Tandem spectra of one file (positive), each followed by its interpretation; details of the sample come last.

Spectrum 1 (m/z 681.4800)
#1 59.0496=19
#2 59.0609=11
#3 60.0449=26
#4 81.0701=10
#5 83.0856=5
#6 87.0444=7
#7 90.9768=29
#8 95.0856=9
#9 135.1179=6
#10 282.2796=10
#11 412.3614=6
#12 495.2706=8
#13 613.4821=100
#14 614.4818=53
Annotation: Small ions: 135.1179 C10H15+, 95.0856 C7H11+, 87.0444 C4H7O2+, 83.0856 C6H11+, 81.0701 C6H9+, 60.0449 C2H6NO+, 59.0609 C2H7N2+, 59.0496 C3H7O+. No formula scored well. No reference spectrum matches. Retention time: 418 s.

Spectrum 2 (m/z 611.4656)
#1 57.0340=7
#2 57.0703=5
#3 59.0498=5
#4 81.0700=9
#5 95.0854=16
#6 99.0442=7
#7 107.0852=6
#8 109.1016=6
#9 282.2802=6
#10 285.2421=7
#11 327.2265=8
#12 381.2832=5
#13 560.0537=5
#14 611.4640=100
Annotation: Small ions: 109.1016 C8H13+, 107.0852 C8H11+, 95.0854 C7H11+, 81.0700 C6H9+, 59.0498 C3H7O+, 57.0703 C4H9+, 57.0340 C3H5O+. Ranked ion formulas (unconfirmed): C34H63N2O7+, score 0.11. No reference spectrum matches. Retention time: 403 s.

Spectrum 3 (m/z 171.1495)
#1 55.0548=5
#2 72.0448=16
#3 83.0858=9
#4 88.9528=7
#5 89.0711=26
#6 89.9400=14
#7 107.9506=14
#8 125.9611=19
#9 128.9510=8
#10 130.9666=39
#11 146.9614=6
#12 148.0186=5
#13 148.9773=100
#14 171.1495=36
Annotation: Best ion formula, uncertain: C9H19N2O+. Much of the strong signal is not assigned to this ion. Retention time: 540 s.

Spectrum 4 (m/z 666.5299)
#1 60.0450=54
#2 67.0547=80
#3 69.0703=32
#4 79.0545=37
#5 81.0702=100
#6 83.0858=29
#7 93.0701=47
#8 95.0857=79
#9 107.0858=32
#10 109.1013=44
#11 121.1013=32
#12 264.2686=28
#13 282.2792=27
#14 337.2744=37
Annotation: Ranked ion formulas (unconfirmed): C39H72NO7+, score 0.60. Under C39H72NO7+: peaks explained: 337.2744 C21H37O3+, 282.2792 C18H36NO+, 264.2686 C18H34N+, 121.1013 C9H13+, 109.1013 C8H13+, 107.0858 C8H11+, 95.0857 C7H11+, 93.0701 C7H9+, 83.0858 C6H11+, 81.0702 C6H9+, 79.0545 C6H7+, 69.0703 C5H9+, 67.0547 C5H7+, 60.0450 C2H6NO+. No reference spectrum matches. Retention time: 354 s.

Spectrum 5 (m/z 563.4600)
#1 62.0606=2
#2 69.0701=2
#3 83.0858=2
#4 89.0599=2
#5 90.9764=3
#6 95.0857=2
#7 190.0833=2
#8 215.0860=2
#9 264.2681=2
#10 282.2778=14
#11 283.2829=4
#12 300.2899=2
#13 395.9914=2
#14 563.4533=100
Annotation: Small ions: 95.0857 C7H11+, 89.0599 C4H9O2+, 83.0858 C6H11+, 69.0701 C5H9+, 62.0606 C2H8NO+. Ranked ion formulas (unconfirmed): C30H63N2O7+, score 0.11. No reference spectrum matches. Retention time: 445 s.

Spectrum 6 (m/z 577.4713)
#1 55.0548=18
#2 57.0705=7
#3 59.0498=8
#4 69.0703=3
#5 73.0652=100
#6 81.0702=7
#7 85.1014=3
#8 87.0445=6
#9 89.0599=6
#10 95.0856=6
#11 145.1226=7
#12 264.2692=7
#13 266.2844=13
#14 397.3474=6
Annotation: Best ion formula, uncertain: C32H65O8+. Retention time: 315 s.
Chance of each structure: CCC(O)COC(CC)COC(CC)COC(CC)COC(CC)COC(CC)COC(CC)COC(CC)CO as [M+H-H2O]+, p=0.07; 1,6,11,16,21,26,31,36-octaoxacyclotetracontane, C1CCOCCCCOCCCCOCCCCOCCCCOCCCCOCCCCOCCCCOC1 as [M+H]+, p=0.05; not listed, p=0.88
Assigned peaks: 55.0548 = C4H7+; 57.0705 = C4H9+; 59.0498 = C3H7O+; 73.0652 = C4H9O+; 81.0702 = C6H9+; 87.0445 = C4H7O2+; 95.0856 = C7H11+; 145.1226 = C8H17O2+

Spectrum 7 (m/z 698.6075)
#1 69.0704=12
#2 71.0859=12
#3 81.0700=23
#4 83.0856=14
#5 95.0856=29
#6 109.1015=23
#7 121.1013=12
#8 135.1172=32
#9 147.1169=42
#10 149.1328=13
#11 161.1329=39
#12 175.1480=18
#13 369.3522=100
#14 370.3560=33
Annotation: C45H80NO4+; most likely C45H76O4 as [M+NH4]+. No structure assigned. Retention time: 395 s.
Assigned peaks: 69.0704 = C5H9+; 71.0859 = C5H11+; 81.0700 = C6H9+; 83.0856 = C6H11+; 95.0856 = C7H11+; 109.1015 = C8H13+; 121.1013 = C9H13+; 135.1172 = C10H15+; 147.1169 = C11H15+; 149.1328 = C11H17+; 161.1329 = C12H17+; 175.1480 = C13H19+; 369.3522 = C27H45+

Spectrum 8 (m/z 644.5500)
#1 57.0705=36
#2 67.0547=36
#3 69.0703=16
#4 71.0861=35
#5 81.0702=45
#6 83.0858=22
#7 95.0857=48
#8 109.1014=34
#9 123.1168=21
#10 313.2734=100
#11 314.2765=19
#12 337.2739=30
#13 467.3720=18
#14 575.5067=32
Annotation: Best ion formula, uncertain: C37H74NO7+. Retention time: 380 s.
Assigned peaks: 57.0705 = C4H9+; 67.0547 = C5H7+; 69.0703 = C5H9+; 71.0861 = C5H11+; 81.0702 = C6H9+; 83.0858 = C6H11+; 95.0857 = C7H11+; 109.1014 = C8H13+; 123.1168 = C9H15+; 313.2734 = C19H37O3+; 337.2739 = C21H37O3+

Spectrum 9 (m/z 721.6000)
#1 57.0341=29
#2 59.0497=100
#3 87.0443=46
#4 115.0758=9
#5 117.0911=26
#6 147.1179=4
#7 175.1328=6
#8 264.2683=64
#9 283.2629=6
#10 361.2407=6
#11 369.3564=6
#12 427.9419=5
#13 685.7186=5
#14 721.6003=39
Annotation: Small ions: 115.0758 C6H11O2+, 87.0443 C4H7O2+, 59.0497 C3H7O+, 57.0341 C3H5O+. Ranked ion formulas (unconfirmed): C43H82N2O4P+, score 0.12. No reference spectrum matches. Retention time: 451 s.

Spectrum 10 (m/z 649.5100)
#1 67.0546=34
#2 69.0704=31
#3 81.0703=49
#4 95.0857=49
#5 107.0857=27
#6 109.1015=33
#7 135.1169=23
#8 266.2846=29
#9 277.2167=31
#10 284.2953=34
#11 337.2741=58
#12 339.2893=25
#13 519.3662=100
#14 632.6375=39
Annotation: Small ions: 135.1169 C10H15+, 109.1015 C8H13+, 107.0857 C8H11+, 95.0857 C7H11+, 81.0703 C6H9+, 69.0704 C5H9+, 67.0546 C5H7+. No formula scored well. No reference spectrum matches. Retention time: 381 s.

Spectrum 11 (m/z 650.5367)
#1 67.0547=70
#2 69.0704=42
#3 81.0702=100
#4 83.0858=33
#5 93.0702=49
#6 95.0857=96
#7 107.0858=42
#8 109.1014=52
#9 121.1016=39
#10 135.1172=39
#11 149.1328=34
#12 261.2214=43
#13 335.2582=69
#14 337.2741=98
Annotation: Best ion formula, uncertain: C39H72NO6+. Retention time: 360 s.
Assigned peaks: 67.0547 = C5H7+; 69.0704 = C5H9+; 81.0702 = C6H9+; 83.0858 = C6H11+; 93.0702 = C7H9+; 95.0857 = C7H11+; 107.0858 = C8H11+; 109.1014 = C8H13+; 121.1016 = C9H13+; 135.1172 = C10H15+; 149.1328 = C11H17+; 261.2214 = C18H29O+; 335.2582 = C21H35O3+; 337.2741 = C21H37O3+

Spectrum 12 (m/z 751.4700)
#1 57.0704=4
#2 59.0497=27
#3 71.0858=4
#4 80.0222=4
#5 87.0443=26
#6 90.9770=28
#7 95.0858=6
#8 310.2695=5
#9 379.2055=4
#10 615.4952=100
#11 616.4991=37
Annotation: Small ions: 95.0858 C7H11+, 87.0443 C4H7O2+, 59.0497 C3H7O+. No formula scored well. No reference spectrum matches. Retention time: 453 s.

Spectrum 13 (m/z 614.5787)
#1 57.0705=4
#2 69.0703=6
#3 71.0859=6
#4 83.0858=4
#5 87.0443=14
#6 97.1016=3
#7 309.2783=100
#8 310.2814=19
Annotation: Small ions: 87.0443 C4H7O2+, 71.0859 C5H11+, 69.0703 C5H9+. No formula scored well. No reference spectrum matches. Retention time: 388 s.

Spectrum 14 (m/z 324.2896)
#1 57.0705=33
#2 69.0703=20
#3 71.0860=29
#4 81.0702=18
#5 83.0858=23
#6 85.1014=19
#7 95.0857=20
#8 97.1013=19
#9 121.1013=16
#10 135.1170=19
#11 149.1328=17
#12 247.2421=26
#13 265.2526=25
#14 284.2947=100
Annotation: Ion formula C20H38NO2+; adduct and structure open. Retention time: 321 s.
Assigned peaks: 57.0705 = C4H9+; 69.0703 = C5H9+; 71.0860 = C5H11+; 81.0702 = C6H9+; 83.0858 = C6H11+; 85.1014 = C6H13+; 95.0857 = C7H11+; 97.1013 = C7H13+; 121.1013 = C9H13+; 135.1170 = C10H15+ (loss of C10H23NO2); 149.1328 = C11H17+ (loss of C9H21NO2); 247.2421 = C18H31+ (loss of C2H7NO2); 265.2526 = C18H33O+ (loss of C2H5NO)

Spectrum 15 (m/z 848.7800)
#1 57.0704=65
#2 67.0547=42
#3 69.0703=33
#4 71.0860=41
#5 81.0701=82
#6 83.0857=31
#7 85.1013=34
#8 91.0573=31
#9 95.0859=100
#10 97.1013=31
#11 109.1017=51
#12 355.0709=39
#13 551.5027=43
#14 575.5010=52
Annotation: Best ion formula, uncertain: C54H103O6+. Retention time: 377 s.

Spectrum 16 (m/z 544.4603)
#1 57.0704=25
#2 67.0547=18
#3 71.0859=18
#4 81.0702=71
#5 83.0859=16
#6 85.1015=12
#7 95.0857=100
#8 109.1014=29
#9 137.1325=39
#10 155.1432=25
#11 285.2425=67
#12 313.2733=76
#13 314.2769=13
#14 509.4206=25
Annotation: Best ion formula, uncertain: C31H62NO6+. Retention time: 369 s.
Assigned peaks: 57.0704 = C4H9+; 67.0547 = C5H7+; 71.0859 = C5H11+; 81.0702 = C6H9+; 83.0859 = C6H11+; 85.1015 = C6H13+; 95.0857 = C7H11+; 109.1014 = C8H13+; 137.1325 = C10H17+; 155.1432 = C10H19O+; 285.2425 = C17H33O3+; 313.2733 = C19H37O3+; 509.4206 = C31H57O5+ (loss of H2O + NH3)

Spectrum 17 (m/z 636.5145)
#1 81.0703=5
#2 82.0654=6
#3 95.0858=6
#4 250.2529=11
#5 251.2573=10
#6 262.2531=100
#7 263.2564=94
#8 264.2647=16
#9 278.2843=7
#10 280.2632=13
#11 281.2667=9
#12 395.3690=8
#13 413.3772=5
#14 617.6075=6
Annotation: Small ions: 95.0858 C7H11+, 82.0654 C5H8N+, 81.0703 C6H9+. No formula scored well. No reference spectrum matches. Retention time: 362 s.

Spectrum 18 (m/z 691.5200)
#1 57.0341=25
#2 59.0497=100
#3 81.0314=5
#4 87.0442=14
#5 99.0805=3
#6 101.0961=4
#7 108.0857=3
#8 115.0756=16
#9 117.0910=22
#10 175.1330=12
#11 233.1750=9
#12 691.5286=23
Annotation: Small ions: 87.0442 C4H7O2+, 59.0497 C3H7O+, 57.0341 C3H5O+. No formula scored well. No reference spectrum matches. Retention time: 437 s.

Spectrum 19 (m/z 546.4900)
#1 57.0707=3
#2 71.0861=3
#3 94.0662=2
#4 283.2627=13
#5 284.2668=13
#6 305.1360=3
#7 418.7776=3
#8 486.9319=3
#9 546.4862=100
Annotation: Ion formula C33H65NNaO3+; adduct and structure open. Another ion of the same compound would help confirm this. Retention time: 403 s.

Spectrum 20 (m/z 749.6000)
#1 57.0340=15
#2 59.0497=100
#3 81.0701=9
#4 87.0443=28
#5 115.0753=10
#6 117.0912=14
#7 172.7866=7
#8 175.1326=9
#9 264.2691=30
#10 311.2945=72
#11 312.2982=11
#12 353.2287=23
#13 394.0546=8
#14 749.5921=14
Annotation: Small ions: 87.0443 C4H7O2+, 81.0701 C6H9+, 59.0497 C3H7O+, 57.0340 C3H5O+. No formula scored well. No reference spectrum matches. Retention time: 449 s.

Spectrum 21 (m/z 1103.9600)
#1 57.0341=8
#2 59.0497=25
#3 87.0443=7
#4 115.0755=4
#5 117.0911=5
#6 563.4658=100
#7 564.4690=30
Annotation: Small ions: 87.0443 C4H7O2+, 59.0497 C3H7O+, 57.0341 C3H5O+. No formula scored well. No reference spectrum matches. Retention time: 458 s.

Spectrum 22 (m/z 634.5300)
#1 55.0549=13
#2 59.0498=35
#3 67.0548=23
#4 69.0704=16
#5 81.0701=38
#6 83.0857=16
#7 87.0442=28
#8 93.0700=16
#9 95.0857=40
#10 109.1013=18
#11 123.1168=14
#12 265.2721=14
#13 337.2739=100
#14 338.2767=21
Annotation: Small ions: 123.1168 C9H15+, 109.1013 C8H13+, 95.0857 C7H11+, 93.0700 C7H9+, 87.0442 C4H7O2+, 83.0857 C6H11+, 81.0701 C6H9+, 69.0704 C5H9+, 67.0548 C5H7+, 59.0498 C3H7O+, 55.0549 C4H7+. No formula scored well. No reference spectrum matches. Retention time: 420 s.

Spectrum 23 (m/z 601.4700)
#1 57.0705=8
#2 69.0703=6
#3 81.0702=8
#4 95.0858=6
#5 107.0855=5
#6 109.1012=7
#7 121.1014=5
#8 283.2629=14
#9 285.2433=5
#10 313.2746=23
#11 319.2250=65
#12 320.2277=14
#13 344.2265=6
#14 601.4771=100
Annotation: Small ions: 121.1014 C9H13+, 109.1012 C8H13+, 107.0855 C8H11+, 95.0858 C7H11+, 81.0702 C6H9+, 69.0703 C5H9+, 57.0705 C4H9+. No formula scored well. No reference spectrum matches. Retention time: 390 s.

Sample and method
Species: Homo sapiens
MS platform: Q Exactive
Method: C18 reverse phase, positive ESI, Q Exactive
Time: day 7
Extract: ethanol-water (9:1)
Material: feces
